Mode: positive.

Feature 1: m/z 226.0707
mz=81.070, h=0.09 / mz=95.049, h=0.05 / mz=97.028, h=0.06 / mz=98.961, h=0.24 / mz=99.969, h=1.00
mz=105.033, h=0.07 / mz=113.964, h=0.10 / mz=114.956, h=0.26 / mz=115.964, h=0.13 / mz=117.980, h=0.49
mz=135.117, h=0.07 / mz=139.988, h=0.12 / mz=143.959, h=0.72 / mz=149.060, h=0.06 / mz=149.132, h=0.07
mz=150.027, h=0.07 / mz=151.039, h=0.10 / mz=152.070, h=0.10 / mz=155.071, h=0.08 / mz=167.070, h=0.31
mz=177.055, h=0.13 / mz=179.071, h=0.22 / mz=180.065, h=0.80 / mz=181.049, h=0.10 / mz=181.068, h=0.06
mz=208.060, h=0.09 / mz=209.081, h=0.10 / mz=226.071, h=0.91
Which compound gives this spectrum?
Ion formula probably C10H12NO5+. Much of the strong signal is not assigned to this ion. Retention 179 s.

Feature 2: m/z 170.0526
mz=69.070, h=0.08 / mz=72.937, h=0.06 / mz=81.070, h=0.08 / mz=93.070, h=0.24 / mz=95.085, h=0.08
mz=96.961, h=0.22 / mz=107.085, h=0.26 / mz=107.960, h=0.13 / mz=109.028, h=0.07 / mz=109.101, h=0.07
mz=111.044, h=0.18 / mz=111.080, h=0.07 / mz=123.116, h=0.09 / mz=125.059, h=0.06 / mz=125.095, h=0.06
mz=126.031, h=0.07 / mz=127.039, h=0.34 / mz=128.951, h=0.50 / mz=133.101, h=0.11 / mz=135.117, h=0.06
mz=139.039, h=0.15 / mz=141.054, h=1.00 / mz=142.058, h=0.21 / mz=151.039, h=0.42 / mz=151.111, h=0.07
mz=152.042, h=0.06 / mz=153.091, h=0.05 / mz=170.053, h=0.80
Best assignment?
Ion C8H9O4+, likely [M+H]+ of C8H8O4; structure open. What was isolated is the M+1 isotope of that ion. Confidence 0.93. Retention 236 s.

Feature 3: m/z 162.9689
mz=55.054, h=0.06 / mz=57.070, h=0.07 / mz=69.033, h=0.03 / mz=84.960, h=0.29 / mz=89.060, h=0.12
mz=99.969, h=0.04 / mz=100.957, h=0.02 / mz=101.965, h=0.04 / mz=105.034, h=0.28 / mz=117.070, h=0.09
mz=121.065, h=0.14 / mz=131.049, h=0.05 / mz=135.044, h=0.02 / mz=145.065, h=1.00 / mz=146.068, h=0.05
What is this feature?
No confident match or formula. Retention 263 s.

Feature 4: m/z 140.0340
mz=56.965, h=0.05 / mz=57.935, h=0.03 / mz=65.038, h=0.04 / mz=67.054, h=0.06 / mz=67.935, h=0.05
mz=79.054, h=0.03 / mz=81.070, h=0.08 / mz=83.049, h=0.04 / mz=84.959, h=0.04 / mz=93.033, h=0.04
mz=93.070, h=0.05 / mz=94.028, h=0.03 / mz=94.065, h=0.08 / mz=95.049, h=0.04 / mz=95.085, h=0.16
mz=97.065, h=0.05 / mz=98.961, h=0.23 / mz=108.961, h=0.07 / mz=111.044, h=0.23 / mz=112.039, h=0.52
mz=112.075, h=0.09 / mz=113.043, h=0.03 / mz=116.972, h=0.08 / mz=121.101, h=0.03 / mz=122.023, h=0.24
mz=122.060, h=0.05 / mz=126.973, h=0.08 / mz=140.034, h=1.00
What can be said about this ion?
Ion C6H6NO3+, likely [M+H]+ of C6H5NO3; structure open. Retention 242 s.

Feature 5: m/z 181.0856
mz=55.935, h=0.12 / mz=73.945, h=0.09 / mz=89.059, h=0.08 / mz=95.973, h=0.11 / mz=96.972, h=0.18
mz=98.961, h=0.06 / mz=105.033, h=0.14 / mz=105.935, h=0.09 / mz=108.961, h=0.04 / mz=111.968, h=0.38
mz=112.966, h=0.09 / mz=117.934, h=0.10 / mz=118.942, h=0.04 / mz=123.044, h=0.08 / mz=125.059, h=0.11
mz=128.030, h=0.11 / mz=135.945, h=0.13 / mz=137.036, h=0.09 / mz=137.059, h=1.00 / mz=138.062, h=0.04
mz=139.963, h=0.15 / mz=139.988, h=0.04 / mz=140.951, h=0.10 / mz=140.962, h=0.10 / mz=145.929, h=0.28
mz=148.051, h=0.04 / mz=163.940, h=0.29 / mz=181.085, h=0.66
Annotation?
Ion formula C10H13O3+; adduct and structure open. A better scan would help confirm this. Retention 210 s.

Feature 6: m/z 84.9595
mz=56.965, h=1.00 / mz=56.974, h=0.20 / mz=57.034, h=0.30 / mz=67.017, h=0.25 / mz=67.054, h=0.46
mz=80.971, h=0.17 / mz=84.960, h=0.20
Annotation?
Likely inorganic or metal-containing ion. A better scan would help confirm this. Confidence 0.78. Retention 255 s.

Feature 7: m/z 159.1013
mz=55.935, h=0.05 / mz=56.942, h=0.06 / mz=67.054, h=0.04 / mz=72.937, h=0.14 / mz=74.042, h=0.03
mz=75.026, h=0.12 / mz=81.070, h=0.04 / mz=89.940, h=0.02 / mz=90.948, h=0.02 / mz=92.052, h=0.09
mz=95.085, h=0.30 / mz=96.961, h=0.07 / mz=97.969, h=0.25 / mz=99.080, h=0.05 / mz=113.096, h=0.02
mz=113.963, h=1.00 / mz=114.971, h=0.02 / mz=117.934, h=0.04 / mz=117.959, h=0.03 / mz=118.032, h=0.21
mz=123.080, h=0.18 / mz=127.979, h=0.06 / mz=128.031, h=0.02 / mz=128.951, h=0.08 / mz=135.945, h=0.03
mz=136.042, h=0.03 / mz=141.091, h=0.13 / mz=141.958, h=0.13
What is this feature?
Ion formula probably C8H15O3+. This ion alone may not settle the call. Much of the strong signal is not assigned to this ion. Retention 210 s.

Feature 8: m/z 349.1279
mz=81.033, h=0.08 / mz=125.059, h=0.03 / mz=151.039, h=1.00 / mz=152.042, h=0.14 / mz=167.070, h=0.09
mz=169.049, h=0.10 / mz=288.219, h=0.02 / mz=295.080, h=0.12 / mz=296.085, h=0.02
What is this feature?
Ion formula probably C18H21O7+. Confidence 0.59. Retention 251 s.
Assigned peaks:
- 81.033 C5H5O+
- 151.039 C8H7O3+
- 167.070 C9H11O3+
- 169.049 C8H9O4+
- 295.080 C14H15O7+ (loss of C4H6)

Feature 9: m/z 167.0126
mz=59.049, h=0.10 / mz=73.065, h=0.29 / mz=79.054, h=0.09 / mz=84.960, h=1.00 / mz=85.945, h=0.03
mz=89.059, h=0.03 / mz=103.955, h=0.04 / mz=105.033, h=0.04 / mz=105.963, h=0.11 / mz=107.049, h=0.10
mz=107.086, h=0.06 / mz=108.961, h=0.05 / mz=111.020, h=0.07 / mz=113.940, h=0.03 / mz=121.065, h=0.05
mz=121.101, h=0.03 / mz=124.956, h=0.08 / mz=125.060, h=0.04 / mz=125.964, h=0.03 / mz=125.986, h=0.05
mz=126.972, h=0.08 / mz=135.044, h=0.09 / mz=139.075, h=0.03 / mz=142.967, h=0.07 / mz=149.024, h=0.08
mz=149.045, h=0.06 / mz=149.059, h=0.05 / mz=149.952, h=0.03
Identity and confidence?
By mass alone: 59.049 C3H7O+. Retention 192 s.

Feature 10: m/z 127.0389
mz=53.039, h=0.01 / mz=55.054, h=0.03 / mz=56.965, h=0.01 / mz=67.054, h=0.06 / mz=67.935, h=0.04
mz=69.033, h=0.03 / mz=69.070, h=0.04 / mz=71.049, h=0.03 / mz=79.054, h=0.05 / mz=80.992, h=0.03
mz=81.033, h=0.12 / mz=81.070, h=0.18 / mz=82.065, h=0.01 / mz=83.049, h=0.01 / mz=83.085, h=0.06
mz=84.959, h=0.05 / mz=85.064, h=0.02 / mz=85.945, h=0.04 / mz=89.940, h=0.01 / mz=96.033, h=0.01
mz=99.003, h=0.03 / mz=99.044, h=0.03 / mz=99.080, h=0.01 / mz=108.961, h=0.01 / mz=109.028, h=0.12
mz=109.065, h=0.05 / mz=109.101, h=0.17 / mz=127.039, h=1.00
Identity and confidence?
Ion formula probably C6H7O3+. Retention 248 s.

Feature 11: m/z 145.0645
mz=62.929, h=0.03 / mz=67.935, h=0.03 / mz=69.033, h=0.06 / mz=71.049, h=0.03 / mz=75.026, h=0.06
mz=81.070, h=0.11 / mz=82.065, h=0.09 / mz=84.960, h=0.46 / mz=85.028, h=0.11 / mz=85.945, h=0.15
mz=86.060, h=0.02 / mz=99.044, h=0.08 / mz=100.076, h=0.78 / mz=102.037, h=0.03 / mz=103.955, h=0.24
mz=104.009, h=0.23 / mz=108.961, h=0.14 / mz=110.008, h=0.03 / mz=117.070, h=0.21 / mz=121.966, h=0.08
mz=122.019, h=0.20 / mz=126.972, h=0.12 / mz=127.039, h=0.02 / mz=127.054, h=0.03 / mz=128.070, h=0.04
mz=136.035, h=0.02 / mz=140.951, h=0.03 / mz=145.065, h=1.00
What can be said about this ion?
Ion formula probably C10H9O+. This ion alone may not settle the call. Much of the strong signal is not assigned to this ion. Retention 236 s.

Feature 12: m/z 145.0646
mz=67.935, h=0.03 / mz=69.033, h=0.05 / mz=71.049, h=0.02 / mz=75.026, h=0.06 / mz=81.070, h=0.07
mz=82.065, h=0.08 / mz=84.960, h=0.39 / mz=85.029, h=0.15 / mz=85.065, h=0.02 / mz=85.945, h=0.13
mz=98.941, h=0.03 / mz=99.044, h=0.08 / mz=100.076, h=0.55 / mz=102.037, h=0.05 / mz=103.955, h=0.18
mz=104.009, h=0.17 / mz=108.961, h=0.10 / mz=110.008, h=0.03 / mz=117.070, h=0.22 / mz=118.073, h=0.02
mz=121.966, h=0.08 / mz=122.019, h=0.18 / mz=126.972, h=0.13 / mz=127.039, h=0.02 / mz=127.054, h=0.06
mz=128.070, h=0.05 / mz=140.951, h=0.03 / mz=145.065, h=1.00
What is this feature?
Ion formula probably C10H9O+. This spectrum alone may not be enough to confirm it. Much of the strong signal is not assigned to this ion. Retention 203 s.

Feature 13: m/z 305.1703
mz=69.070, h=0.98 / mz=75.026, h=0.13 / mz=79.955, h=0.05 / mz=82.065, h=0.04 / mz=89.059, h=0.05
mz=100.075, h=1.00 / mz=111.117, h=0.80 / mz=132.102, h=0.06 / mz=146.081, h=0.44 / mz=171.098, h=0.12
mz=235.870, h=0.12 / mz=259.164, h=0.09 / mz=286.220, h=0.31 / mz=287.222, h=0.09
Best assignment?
Ion formula probably C13H25N2O6+. Confidence 0.51. Retention 178 s.
Assigned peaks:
- 69.070 C5H9+
- 82.065 C5H8N+
- 89.059 C4H9O2+
- 100.075 C5H10NO+
- 111.117 C8H15+
- 132.102 C6H14NO2+
- 146.081 C6H12NO3+
- 259.164 C12H23N2O4+ (loss of CH2O2)

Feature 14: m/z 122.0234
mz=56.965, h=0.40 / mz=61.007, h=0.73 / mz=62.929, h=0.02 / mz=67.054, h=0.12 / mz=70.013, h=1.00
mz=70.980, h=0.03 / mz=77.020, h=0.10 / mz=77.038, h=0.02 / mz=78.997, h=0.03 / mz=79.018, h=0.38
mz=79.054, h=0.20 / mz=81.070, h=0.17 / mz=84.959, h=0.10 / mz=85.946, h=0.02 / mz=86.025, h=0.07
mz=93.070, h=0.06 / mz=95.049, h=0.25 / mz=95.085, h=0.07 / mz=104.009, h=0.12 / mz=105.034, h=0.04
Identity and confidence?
Ion formula C6H4NO2+; adduct and structure open. Much of the strong signal is not assigned to this ion. Retention 185 s.

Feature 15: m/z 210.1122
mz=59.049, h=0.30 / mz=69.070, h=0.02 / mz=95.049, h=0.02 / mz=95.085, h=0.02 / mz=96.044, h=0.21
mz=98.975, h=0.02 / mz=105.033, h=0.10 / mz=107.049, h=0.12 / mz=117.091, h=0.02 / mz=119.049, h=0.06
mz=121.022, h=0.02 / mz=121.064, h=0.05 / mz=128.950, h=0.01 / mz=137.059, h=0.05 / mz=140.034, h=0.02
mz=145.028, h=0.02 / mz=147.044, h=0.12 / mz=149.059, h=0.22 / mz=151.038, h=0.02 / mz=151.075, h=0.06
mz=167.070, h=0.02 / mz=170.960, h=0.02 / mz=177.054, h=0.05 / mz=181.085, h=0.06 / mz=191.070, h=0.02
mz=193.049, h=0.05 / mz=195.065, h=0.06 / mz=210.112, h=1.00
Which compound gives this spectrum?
Ion C11H16NO3+, likely [M+H]+ of C11H15NO3; structure open. Confidence 0.82. Retention 213 s.
Assigned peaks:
- 59.049 C3H7O+
- 69.070 C5H9+
- 95.049 C6H7O+
- 95.085 C7H11+
- 96.044 C5H6NO+
- 105.033 C7H5O+
- 107.049 C7H7O+
- 117.091 C6H13O2+ (loss of C5H3NO)
- 119.049 C8H7O+ (loss of C3H9NO2)
- 121.064 C8H9O+ (loss of C3H7NO2)
- 137.059 C8H9O2+ (loss of C3H7NO)
- 140.034 C6H6NO3+ (loss of C5H10)
- 147.044 C9H7O2+ (loss of C2H9NO)
- 149.059 C9H9O2+ (loss of C2H7NO)
- 151.038 C8H7O3+ (loss of C3H9N)
- 151.075 C9H11O2+ (loss of C2H5NO)
- 167.070 C9H11O3+ (loss of C2H5N)
- 181.085 C10H13O3+ (loss of CH3N)
- 210.112 C11H16NO3+ (precursor)

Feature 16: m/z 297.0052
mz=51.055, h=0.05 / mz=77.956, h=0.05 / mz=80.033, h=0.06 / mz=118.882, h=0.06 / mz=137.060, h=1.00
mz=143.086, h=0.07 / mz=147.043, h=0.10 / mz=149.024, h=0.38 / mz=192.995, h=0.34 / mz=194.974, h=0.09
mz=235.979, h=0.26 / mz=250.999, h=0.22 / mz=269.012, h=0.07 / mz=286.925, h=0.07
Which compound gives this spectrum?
Losses from the precursor: CH2O2 to 250.999. Candidate ion formulas, none certain: C12H9O7S+, score 0.78. Top candidate: [M+H]+ of C12H8O7S. Under C12H9O7S+: fragments: 269.012 C11H9O6S+, 250.999 C11H7O5S+, 192.995 C9H5O3S+, 149.024 C8H5O3+, 147.043 C9H7O2+. Retention 263 s.

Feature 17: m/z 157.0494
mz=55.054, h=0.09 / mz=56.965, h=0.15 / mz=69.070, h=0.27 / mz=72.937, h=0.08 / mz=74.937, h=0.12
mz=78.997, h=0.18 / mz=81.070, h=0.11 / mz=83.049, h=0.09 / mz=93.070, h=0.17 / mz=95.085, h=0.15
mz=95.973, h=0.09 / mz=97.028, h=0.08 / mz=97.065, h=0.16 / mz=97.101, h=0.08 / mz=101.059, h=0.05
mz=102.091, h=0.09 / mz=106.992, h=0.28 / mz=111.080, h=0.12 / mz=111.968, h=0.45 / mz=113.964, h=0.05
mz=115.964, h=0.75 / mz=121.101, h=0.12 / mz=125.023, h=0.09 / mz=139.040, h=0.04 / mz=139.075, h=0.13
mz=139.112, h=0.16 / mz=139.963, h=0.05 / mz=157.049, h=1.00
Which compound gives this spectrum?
Ion formula C7H9O4+; adduct and structure open. This ion alone may not settle the call. Retention 242 s.

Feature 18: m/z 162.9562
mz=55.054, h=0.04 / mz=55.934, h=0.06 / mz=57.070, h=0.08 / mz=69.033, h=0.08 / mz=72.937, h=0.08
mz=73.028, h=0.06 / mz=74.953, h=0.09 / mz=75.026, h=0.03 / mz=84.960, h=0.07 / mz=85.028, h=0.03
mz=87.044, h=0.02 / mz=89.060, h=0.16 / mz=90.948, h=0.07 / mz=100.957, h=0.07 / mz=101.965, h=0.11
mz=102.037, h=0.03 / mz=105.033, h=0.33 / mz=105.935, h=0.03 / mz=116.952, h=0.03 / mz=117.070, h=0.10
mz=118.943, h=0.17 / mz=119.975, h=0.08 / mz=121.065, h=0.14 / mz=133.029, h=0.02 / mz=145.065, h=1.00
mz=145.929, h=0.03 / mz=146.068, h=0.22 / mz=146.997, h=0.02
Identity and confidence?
No annotation. Retention 228 s.

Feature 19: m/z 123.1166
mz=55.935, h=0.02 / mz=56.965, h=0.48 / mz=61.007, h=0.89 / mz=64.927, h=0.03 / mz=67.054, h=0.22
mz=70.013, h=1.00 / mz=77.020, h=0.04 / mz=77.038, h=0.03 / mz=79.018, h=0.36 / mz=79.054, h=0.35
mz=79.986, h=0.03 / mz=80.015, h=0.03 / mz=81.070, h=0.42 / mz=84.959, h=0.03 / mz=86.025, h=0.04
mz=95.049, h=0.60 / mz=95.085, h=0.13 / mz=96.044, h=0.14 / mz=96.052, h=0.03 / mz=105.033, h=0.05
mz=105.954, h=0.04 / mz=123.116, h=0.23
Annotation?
Ion formula probably C9H15+. This spectrum alone may not be enough to confirm it. Retention 176 s.

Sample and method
Organisms in the study include: Aspergillaceae sp., Meruliaceae sp.
MS platform: Q Exactive Plus
Run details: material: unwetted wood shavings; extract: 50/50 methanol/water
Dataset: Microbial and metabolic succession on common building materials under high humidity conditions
